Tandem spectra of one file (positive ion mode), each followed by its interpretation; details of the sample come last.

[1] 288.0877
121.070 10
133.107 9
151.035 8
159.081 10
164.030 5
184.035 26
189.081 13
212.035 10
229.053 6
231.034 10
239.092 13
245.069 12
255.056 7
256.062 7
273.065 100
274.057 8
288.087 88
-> Likely formula C15H13NO5 ([M+H]+, ion C15H14NO5+). This scan alone may not settle the call. Estimated probability 0.92. RT = 251 s.
Peaks: 288.087: C15H14NO5+ precursor | 273.065: C14H11NO5+• | 256.062: C14H10NO4+ loss of CH4O | 245.069: C13H11NO4+• | 159.081: C11H11O+

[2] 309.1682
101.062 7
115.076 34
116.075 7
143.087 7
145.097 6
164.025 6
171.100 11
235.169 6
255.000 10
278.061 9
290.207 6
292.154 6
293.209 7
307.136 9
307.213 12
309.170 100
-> Mass differences fit C2H2O3 to 235.169. RT = 253 s

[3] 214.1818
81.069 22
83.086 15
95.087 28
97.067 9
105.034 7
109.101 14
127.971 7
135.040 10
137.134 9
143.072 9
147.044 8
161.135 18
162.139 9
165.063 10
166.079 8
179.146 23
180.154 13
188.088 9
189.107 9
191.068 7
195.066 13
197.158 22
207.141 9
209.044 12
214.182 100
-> Ion formula probably C12H24NO2+. RT = 251 s

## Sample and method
Source: Citrus sinensis
Acquired on: maXis 4G
Preparation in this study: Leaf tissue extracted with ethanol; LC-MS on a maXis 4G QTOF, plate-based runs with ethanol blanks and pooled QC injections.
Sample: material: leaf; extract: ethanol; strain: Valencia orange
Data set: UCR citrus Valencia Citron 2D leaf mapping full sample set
Keywords: citrus, HLB, greening, leaf, orange, citron
